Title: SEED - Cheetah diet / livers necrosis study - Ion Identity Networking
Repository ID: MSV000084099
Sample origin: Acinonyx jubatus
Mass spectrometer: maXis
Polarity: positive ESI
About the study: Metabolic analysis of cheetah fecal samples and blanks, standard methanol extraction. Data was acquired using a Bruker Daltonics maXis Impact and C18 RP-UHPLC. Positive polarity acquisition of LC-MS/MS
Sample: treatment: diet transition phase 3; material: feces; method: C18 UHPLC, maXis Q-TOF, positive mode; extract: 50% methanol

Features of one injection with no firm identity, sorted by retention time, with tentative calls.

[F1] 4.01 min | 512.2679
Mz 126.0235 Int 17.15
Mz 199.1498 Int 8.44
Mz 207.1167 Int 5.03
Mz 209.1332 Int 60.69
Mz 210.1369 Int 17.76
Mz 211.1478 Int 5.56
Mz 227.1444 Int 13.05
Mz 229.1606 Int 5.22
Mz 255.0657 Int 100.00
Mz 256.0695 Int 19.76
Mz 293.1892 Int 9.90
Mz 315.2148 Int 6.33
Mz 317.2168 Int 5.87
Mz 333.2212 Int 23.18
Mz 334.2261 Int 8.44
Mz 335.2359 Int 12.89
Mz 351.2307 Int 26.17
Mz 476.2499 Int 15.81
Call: C26H42NO7S+; most likely C26H41NO7S as [M+H]+. No structure assigned. Class: Steroids and steroid derivatives.
Fragment ions: 126.0235 = C2H8NO3S+; 199.1498 = C15H19+; 207.1167 = C16H15+; 209.1332 = C16H17+; 227.1444 = C16H19O+; 229.1606 = C16H21O+; 255.0657 = C15H11O4+; 315.2148 = C21H31S+ (C5H11NO7 lost); 317.2168 = C17H33O3S+ (C9H9NO4 lost); 333.2212 = C24H29O+ (C2H13NO6S lost); 476.2499 = C26H38NO5S+ (2 H2O lost)
Structure candidates for C26H41NO7S [M+H]+, most likely first: CC(CCC(=O)NCCS(=O)(=O)O)C1CCC2C3C(O)CC4=CC(=O)CCC4(C)C3CC(O)C12C (in silico) (0.13); none of these (0.87)

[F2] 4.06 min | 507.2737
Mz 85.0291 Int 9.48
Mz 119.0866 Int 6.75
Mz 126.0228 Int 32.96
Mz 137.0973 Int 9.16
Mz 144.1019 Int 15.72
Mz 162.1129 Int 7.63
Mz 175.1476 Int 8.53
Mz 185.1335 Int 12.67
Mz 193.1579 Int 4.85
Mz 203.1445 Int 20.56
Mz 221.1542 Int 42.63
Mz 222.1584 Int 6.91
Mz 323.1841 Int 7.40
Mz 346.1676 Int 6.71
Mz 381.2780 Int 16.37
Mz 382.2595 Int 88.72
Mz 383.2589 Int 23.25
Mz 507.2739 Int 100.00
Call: Best ion formula, uncertain: C23H43N2O8S+.
Fragment ions: 85.0291 = C4H5O2+; 119.0866 = C9H11+; 126.0228 = C2H8NO3S+; 137.0973 = C9H13O+; 144.1019 = C7H14NO2+; 162.1129 = C7H16NO3+; 185.1335 = C14H17+; 203.1445 = C14H19O+; 221.1542 = C14H21O2+; 323.1841 = C13H27N2O7+ (C10H16OS lost); 381.2780 = C21H37N2O4+ (C2H6O4S lost); 382.2595 = C21H36NO5+ (C2H7NO3S lost); 383.2589 = C17H39N2O5S+ (C6H4O3 lost); 507.2739 = C23H43N2O8S+ (precursor)

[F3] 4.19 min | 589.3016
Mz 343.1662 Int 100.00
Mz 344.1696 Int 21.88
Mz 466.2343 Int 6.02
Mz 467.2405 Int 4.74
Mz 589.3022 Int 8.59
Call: [M+H]+ of C33H40N4O6; best candidate, uncertain: C=CC1=C(C)C(CC2=NC(=Cc3[nH]c(CC4NC(=O)C(C)=C4CC)c(C)c3CCC(=O)O)C(CCC(=O)O)=C2C)NC1=O. Class: Tetrapyrroles and derivatives.
Fragment ions: 343.1662 = C19H23N2O4+; 466.2343 = C26H32N3O5+ (C7H9NO lost); 589.3022 = C33H41N4O6+ (precursor)
Structure candidates for C33H40N4O6 [M+H]+, most likely first: C=CC1=C(C)C(CC2=NC(=Cc3[nH]c(CC4NC(=O)C(C)=C4CC)c(C)c3CCC(=O)O)C(CCC(=O)O)=C2C)NC1=O (0.55); none of these (0.45)

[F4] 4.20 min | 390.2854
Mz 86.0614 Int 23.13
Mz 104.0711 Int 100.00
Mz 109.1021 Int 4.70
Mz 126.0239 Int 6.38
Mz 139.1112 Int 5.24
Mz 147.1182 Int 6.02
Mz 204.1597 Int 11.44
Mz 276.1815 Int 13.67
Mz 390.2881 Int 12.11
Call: Candidate ion formulas, none certain: C20H40NO6+, score 0.80. Assuming C20H40NO6+: main product ions: 276.1815 C13H26NO5+, 204.1597 C10H22NO3+, 147.1182 C11H15+, 109.1021 C8H13+, 104.0711 C4H10NO2+, 86.0614 C4H8NO+.

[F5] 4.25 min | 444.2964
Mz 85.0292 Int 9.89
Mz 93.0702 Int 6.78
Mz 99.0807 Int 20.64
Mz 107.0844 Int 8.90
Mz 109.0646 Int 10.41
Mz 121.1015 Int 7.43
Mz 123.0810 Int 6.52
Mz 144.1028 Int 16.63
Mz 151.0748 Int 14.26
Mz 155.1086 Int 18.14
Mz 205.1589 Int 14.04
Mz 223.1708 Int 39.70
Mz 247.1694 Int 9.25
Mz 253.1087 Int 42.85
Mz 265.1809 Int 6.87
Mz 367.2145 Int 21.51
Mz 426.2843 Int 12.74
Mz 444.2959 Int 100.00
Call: Best ion formula, uncertain: C23H42NO7+.
Fragment ions: 85.0292 = C4H5O2+; 93.0702 = C7H9+; 99.0807 = C6H11O+; 109.0646 = C7H9O+; 121.1015 = C9H13+; 123.0810 = C8H11O+; 144.1028 = C7H14NO2+; 155.1086 = C9H15O2+; 205.1589 = C14H21O+; 223.1708 = C14H23O2+; 265.1809 = C16H25O3+ (C7H17NO4 lost); 367.2145 = C20H31O6+ (C3H11NO lost); 444.2959 = C23H42NO7+ (precursor)

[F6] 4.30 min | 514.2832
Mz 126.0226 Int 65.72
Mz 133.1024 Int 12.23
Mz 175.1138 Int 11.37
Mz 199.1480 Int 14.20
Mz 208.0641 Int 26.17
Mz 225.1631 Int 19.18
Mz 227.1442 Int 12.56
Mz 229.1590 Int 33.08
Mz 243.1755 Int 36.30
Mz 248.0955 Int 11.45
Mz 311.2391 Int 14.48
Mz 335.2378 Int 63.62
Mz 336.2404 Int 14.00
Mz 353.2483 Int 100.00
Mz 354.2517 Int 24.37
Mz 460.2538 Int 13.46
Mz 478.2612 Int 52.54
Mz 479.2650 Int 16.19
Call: [M+H]+ of C26H43NO7S; best candidate, uncertain: 7-oxo-taurodeoxycholate, CC(CCC(=O)NCCS(=O)(=O)O)C1CCC2C3C(=O)CC4CC(O)CCC4(C)C3CC(O)C12C. Class: Steroids and steroid derivatives.
Fragment ions: 126.0226 = C2H8NO3S+; 133.1024 = C10H13+; 175.1138 = C12H15O+; 208.0641 = C7H14NO4S+; 227.1442 = C16H19O+; 229.1590 = C16H21O+; 243.1755 = C17H23O+; 248.0955 = C10H18NO4S+; 311.2391 = C22H31O+; 335.2378 = C24H31O+ (C2H13NO6S lost); 353.2483 = C24H33O2+ (C2H11NO5S lost); 460.2538 = C26H38NO4S+ (3 H2O lost)
Structure candidates for C26H43NO7S [M+H]+, most likely first: 7-oxo-taurodeoxycholate, CC(CCC(=O)NCCS(=O)(=O)O)C1CCC2C3C(=O)CC4CC(O)CCC4(C)C3CC(O)C12C (0.63); none of these (0.37)

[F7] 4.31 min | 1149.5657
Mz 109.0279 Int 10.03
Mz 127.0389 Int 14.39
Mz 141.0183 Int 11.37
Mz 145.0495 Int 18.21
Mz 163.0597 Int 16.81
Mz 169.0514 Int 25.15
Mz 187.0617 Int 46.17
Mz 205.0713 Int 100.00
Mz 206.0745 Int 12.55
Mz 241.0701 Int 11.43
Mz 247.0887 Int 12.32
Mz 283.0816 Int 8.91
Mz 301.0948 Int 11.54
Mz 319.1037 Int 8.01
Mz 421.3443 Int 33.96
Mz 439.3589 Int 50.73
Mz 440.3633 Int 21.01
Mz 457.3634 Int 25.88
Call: [M+H]+ of C55H88O25; a weak lead is CC(=O)OC1C(OC2OC(C)C(O)C(O)C2O)C(C)(C)CC2C3=CCC4C5(C)CCC(OC6OC(C(=O)O)C(O)C(OC7OC(CO)C(O)C7O)C6OC6OC(CO)C(O)C(O)C6O)C(C)(C)C5CCC4(C)C3(C)CC(O)C21CO or something close to it.
Fragment ions: 127.0389 = C6H7O3+; 141.0183 = C6H5O4+; 145.0495 = C6H9O4+; 169.0514 = C8H9O4+; 187.0617 = C8H11O5+; 205.0713 = C8H13O6+; 283.0816 = C13H15O7+; 301.0948 = C13H17O8+; 319.1037 = C13H19O9+; 439.3589 = C30H47O2+

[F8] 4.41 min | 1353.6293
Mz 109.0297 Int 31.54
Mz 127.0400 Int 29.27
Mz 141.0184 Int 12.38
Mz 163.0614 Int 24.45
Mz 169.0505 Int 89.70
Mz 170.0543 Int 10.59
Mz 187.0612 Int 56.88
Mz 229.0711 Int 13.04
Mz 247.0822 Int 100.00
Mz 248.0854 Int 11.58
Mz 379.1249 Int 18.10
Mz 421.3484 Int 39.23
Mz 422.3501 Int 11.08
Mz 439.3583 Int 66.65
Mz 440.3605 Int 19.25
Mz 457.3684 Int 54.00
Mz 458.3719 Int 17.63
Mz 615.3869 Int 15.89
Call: C63H101O31+; most likely C63H100O31 as [M+H]+. No structure assigned. Class: Organooxygen compounds.
Fragment ions: 109.0297 = C6H5O2+; 127.0400 = C6H7O3+; 141.0184 = C6H5O4+; 163.0614 = C6H11O5+; 169.0505 = C8H9O4+; 187.0612 = C8H11O5+; 229.0711 = C10H13O6+; 247.0822 = C10H15O7+; 379.1249 = C15H23O11+; 421.3484 = C30H45O+; 439.3583 = C30H47O2+; 457.3684 = C30H49O3+
Structure candidates for C63H100O31 [M+H]+, most likely first: CC(=O)OCC1OC(OC2C(O)COC(OC3C(O)C(C)(C)CC4C5=CCC6C7(C)CCC(OC8OC(C(=O)O)C(O)C(O)C8OC8OC(CO)C(O)C(O)C8OC8OC(CO)C(O)C(O)C8O)C(C)(CO)C7CCC6(C)C5(C)CCC43C)C2O)C(O)C(O)C1OC(C)=O (in silico) (0.07); CC(=O)OCC1OC(OC2C(O)COC(OC3C(O)C(C)(C)CC4C5=CCC6C7(C)CCC(OC8OC(C(=O)O)C(O)C(O)C8OC8OC(CO)C(O)C(O)C8OC8OC(CO)C(O)C(O)C8O)C(C)(CO)C7CCC6(C)C5(C)CCC43C)C2O)C(O)C(OC(C)=O)C1O (in silico) (0.05); none of these (0.88)

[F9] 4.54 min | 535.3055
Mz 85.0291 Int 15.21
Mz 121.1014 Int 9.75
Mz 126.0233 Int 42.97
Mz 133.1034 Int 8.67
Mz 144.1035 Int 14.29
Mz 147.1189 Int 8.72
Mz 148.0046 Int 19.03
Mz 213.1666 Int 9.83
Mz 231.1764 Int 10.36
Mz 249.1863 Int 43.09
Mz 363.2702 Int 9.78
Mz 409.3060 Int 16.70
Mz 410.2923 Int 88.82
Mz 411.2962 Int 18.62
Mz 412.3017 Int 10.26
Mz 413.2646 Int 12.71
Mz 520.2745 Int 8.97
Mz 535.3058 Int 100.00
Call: Best ion formula, uncertain: C25H47N2O8S+.
Fragment ions: 85.0291 = C4H5O2+; 121.1014 = C9H13+; 126.0233 = C2H8NO3S+; 144.1035 = C7H14NO2+; 231.1764 = C16H23O+; 249.1863 = C16H25O2+; 363.2702 = C18H39N2O3S+ (C7H8O5 lost); 410.2923 = C23H40NO5+ (C2H7NO3S lost); 413.2646 = C21H37N2O6+ (C4H10O2S lost); 535.3058 = C25H47N2O8S+ (precursor)
Structure candidates for C25H46N2O8S [M+H]+, most likely first: C[N+](C)(C)CC(CC(=O)[O-])OC(=O)CCCCCCCC=CCCCCCC(=O)NCCS(=O)(=O)O (in silico) (0.22); none of these (0.78)

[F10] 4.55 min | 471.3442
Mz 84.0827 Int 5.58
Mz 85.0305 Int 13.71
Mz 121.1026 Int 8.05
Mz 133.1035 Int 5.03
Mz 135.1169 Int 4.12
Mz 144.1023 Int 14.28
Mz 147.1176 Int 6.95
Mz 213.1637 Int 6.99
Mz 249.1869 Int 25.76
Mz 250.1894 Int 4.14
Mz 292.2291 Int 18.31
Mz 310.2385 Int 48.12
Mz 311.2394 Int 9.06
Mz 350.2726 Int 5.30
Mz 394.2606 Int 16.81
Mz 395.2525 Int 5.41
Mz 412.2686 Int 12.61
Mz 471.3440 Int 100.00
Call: Best ion formula, uncertain: C25H47N2O6+.
Fragment ions: 121.1026 = C9H13+; 135.1169 = C10H15+; 144.1023 = C7H14NO2+; 147.1176 = C11H15+; 249.1869 = C16H25O2+; 292.2291 = C18H30NO2+ (C7H17NO4 lost); 310.2385 = C18H32NO3+ (C7H15NO3 lost); 350.2726 = C21H36NO3+ (C4H11NO3 lost); 394.2606 = C22H36NO5+ (C3H11NO lost); 471.3440 = C25H47N2O6+ (precursor)

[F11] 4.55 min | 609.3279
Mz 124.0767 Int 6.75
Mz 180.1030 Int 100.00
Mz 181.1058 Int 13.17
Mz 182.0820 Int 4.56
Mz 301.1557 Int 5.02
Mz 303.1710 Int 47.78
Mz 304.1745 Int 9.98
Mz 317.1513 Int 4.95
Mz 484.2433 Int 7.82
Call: C33H45N4O7+; most likely C33H44N4O7 as [M+H]+. No structure assigned. Class: Tetrapyrroles and derivatives.
Fragment ions: 124.0767 = C7H10NO+; 180.1030 = C10H14NO2+; 182.0820 = C9H12NO3+; 301.1557 = C17H21N2O3+; 303.1710 = C17H23N2O3+; 317.1513 = C17H21N2O4+
Structure candidates for C33H44N4O7 [M+H]+, most likely first: CCC1=C(C)C(Cc2[nH]c(Cc3[nH]c(CC4NC(=O)C(C)=C4CCO)c(C)c3CCC(=O)O)c(CCC(=O)O)c2C)NC1=O (0.30); CC=C1C(=O)NC(Cc2[nH]c(Cc3[nH]c(=CC4NC(=O)C(C)C4CC)c(=CO)c3CCC(=O)O)c(CCC(=O)O)c2C)C1C (0.04); CCC1C(=O)NC(Cc2[nH]c(Cc3[nH]c(C=C4NC(=O)C(C)C4CC)c(C)c3CCC(=O)O)c(CCC(=O)O)c2C)C1=CO (0.04); none of these (0.62)

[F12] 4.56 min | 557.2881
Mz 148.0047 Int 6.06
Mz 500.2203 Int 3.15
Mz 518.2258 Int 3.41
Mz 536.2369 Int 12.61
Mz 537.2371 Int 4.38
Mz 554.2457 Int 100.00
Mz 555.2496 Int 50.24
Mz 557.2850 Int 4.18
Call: Best ion formula, uncertain: C25H46N2NaO8S+. This ion alone may not settle the call. Much of the strong signal is not assigned to this ion.

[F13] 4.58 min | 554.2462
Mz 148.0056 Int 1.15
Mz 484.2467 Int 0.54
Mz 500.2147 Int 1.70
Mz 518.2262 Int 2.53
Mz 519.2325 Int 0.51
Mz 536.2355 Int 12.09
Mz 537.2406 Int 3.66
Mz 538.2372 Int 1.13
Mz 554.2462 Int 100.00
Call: Neutral losses: 2 H2O to 518.2262, 3 H2O to 500.2147. Candidate ion formulas, none certain: C27H42NO7P2+, score 0.14.

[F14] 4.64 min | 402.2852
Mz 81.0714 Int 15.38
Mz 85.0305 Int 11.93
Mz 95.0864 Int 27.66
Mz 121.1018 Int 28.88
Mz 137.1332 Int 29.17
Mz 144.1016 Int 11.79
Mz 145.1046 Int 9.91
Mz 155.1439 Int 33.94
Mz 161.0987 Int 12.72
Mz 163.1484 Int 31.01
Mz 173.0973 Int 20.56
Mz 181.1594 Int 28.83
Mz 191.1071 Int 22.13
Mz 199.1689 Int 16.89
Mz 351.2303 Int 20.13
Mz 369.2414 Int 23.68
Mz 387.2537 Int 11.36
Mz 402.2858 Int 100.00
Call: Ion formula C21H40NO6+; adduct and structure open. A better scan would help confirm this.
Fragment ions: 95.0864 = C7H11+; 121.1018 = C9H13+; 137.1332 = C10H17+; 155.1439 = C10H19O+; 163.1484 = C12H19+; 173.0973 = C12H13O+; 181.1594 = C12H21O+; 191.1071 = C12H15O2+; 402.2858 = C21H40NO6+ (precursor)

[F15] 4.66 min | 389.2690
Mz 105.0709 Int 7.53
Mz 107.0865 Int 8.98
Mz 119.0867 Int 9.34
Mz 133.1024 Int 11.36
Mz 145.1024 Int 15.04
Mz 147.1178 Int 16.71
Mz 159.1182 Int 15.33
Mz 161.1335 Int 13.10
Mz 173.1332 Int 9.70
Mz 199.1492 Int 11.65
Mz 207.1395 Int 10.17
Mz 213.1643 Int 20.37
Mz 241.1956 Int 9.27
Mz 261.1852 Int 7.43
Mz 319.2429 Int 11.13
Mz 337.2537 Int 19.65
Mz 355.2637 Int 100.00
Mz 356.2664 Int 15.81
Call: Ion formula C24H37O4+; adduct and structure open.

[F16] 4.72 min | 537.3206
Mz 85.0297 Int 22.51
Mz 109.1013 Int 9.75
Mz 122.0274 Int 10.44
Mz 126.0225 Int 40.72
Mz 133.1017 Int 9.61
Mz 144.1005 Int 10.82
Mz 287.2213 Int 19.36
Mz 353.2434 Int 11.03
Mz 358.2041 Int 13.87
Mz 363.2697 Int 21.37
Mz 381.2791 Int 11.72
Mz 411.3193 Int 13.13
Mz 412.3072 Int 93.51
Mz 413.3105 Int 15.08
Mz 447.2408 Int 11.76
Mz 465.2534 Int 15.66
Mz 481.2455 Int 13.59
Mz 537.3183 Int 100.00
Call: By mass alone: 133.1017 C10H13+, 109.1013 C8H13+, 85.0297 C4H5O2+.

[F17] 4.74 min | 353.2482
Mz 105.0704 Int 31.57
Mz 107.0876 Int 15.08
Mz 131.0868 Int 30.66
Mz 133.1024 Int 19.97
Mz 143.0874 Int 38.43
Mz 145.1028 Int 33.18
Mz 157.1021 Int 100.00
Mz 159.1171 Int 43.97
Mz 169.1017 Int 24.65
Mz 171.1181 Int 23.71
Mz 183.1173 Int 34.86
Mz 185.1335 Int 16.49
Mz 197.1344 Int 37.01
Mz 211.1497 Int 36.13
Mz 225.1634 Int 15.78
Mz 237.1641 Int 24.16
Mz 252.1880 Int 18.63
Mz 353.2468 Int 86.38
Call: By mass alone: 171.1181 C13H15+, 169.1017 C13H13+, 159.1171 C12H15+, 157.1021 C12H13+, 145.1028 C11H13+, 143.0874 C11H11+, 133.1024 C10H13+, 131.0868 C10H11+, 105.0704 C8H9+.

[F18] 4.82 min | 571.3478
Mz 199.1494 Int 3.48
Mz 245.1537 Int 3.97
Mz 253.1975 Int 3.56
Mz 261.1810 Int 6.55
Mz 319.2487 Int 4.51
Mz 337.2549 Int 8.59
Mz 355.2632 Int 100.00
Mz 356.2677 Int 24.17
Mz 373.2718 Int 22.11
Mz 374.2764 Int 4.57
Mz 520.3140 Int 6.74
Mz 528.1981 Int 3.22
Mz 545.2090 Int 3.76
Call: Ion formula C30H51O10+; adduct and structure open. Much of the strong signal is not assigned to this ion.

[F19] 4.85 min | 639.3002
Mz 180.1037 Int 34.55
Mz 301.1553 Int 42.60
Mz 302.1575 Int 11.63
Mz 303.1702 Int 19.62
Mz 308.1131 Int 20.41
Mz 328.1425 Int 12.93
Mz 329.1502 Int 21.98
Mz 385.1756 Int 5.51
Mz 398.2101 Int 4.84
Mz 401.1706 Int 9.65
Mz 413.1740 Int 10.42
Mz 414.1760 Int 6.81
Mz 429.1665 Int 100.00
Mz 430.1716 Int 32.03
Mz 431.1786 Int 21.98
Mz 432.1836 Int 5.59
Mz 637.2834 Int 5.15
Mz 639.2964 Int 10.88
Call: Best ion formula, uncertain: C33H43N4O9+.
Fragment ions: 180.1037 = C10H14NO2+; 301.1553 = C17H21N2O3+; 328.1425 = C15H22NO7+; 329.1502 = C18H21N2O4+; 398.2101 = C22H28N3O4+; 413.1740 = C22H25N2O6+; 431.1786 = C17H27N4O9+

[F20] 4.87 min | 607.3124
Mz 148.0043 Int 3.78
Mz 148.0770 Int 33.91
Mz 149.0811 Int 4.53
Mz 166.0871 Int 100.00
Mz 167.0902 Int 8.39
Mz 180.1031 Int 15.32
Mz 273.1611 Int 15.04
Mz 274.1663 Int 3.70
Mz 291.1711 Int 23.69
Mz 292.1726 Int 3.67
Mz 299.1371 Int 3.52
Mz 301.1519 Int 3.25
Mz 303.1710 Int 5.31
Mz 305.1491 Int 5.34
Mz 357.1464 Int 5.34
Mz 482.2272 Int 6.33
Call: C33H43N4O7+; most likely C33H42N4O7 as [M+H]+. No structure assigned. Class: Tetrapyrroles and derivatives.
Fragment ions: 148.0770 = C9H10NO+; 166.0871 = C9H12NO2+; 180.1031 = C10H14NO2+; 273.1611 = C16H21N2O2+; 291.1711 = C16H23N2O3+; 303.1710 = C17H23N2O3+; 357.1464 = C19H21N2O5+

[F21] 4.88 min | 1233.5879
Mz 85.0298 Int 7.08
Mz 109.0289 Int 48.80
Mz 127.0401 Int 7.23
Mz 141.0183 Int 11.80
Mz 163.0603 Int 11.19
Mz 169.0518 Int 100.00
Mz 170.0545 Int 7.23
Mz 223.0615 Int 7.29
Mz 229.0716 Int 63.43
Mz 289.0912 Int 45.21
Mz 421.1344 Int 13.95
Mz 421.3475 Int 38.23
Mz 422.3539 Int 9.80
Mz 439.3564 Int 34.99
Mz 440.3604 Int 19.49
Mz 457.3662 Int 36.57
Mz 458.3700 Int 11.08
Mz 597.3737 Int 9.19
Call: By mass alone: 127.0401 C6H7O3+, 85.0298 C4H5O2+.

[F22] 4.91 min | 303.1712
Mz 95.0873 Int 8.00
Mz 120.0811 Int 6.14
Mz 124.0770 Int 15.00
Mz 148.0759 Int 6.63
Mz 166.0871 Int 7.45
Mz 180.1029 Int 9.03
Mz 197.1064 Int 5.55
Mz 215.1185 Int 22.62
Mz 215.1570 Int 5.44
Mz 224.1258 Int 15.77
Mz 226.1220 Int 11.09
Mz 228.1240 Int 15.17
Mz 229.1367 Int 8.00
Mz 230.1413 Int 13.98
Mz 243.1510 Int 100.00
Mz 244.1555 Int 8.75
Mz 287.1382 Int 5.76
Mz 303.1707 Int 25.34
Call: [M+H]+ of C17H22N2O3; a weak lead is CCC1=C(C)C(=O)NC1=Cc1[nH]c(C)c(CCC(=O)O)c1C or something close to it. Class: Tetrapyrroles and derivatives.
Fragment ions: 120.0811 = C8H10N+ (C9H13NO3 lost); 124.0770 = C7H10NO+ (C10H13NO2 lost); 148.0759 = C9H10NO+ (C8H13NO2 lost); 166.0871 = C9H12NO2+ (C8H11NO lost); 180.1029 = C10H14NO2+ (C7H9NO lost); 215.1185 = C13H15N2O+ (C4H8O2 lost); 215.1570 = C14H19N2+ (C3H4O3 lost); 230.1413 = C14H18N2O+•; 243.1510 = C15H19N2O+ (C2H4O2 lost); 303.1707 = C17H23N2O3+ (precursor)
Structure candidates for C17H22N2O3 [M+H]+, most likely first: CCC1=C(C)C(=O)NC1=Cc1[nH]c(C)c(CCC(=O)O)c1C (0.10); CCC1=C(CC)C(=Cc2[nH]cc(CCC(=O)O)c2C)NC1=O (0.04); CCC1=C(C)C(=O)NC1=Cc1cc(C)c(CCCC(=O)O)[nH]1 (0.03); none of these (0.83)

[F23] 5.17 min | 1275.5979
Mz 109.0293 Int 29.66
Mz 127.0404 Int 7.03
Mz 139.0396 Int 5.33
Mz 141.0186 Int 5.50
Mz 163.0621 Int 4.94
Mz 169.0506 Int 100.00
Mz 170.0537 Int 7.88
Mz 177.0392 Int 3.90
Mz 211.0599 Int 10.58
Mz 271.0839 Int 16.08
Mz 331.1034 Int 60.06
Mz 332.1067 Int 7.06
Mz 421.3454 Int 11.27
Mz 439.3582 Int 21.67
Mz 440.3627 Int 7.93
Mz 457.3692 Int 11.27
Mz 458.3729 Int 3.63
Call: [M+H]+ of C61H94O28; probably Soyasaponin Af, CC(=O)OCC1OC(OC2C(O)COC(OC3C(O)C(C)(C)CC4C5=CCC6C7(C)CCC(OC8OC(C(=O)O)C(O)C(O)C8OC8OC(CO)C(O)C(O)C8O)C(C)(CO)C7CCC6(C)C5(C)CCC43C)C2O)C(OC(C)=O)C(OC(C)=O)C1OC(C)=O or a near isomer. Class: Organooxygen compounds.
Fragment ions: 109.0293 = C6H5O2+; 127.0404 = C6H7O3+; 139.0396 = C7H7O3+; 141.0186 = C6H5O4+; 169.0506 = C8H9O4+; 271.0839 = C12H15O7+; 331.1034 = C14H19O9+; 439.3582 = C30H47O2+; 457.3692 = C30H49O3+
Structure candidates for C61H94O28 [M+H]+, most likely first: Soyasaponin Af, CC(=O)OCC1OC(OC2C(O)COC(OC3C(O)C(C)(C)CC4C5=CCC6C7(C)CCC(OC8OC(C(=O)O)C(O)C(O)C8OC8OC(CO)C(O)C(O)C8O)C(C)(CO)C7CCC6(C)C5(C)CCC43C)C2O)C(OC(C)=O)C(OC(C)=O)C1OC(C)=O (0.78); none of these (0.22)

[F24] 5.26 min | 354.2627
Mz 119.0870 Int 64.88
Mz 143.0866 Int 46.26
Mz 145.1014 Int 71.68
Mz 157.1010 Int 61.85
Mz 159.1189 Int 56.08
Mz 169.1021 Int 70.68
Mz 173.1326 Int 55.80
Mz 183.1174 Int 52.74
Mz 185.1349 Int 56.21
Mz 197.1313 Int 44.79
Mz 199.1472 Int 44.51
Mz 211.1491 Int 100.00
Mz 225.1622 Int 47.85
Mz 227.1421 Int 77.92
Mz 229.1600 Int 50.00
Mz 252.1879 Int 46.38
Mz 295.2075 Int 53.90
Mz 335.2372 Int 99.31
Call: Ion formula C20H36NO4+; adduct and structure open. A better scan would help confirm this.

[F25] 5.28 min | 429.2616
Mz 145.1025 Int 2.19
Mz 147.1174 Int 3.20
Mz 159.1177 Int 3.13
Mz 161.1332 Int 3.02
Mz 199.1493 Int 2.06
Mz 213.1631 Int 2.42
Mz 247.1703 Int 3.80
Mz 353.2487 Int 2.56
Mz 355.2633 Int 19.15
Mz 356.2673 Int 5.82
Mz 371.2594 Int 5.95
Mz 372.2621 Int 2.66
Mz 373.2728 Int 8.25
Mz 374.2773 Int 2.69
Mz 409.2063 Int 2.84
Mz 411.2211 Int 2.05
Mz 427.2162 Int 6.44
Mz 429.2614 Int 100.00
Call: [M+Na]+ of C24H38O5; a weak lead is 3-Dehydrocholic acid, CC(CCC(=O)O)C1CCC2C3C(O)CC4CC(=O)CCC4(C)C3CC(O)C12C or something close to it. Class: Steroids and steroid derivatives.
Fragment ions: 145.1025 = C11H13+; 147.1174 = C11H15+; 159.1177 = C12H15+; 161.1332 = C12H17+; 199.1493 = C15H19+; 247.1703 = C16H23O2+ (C8H15NaO3 lost); 355.2633 = C22H36NaO2+ (C2H2O3 lost); 373.2728 = C22H38NaO3+ (C2O2 lost); 429.2614 = C24H38NaO5+ (precursor)
Structure candidates for C24H38O5 [M+Na]+, most likely first: 3-Dehydrocholic acid, CC(CCC(=O)O)C1CCC2C3C(O)CC4CC(=O)CCC4(C)C3CC(O)C12C (0.40); CC(CCC(=O)O)C1CCC2C3CCC4CC(O)CC(=O)C4(C)C3CC(O)C12C (0.04); CC(CCC(=O)O)C1CC(O)C2=C3CCC4CC(O)CCC4(C)C3CC(O)C21C (0.03); none of these (0.53)
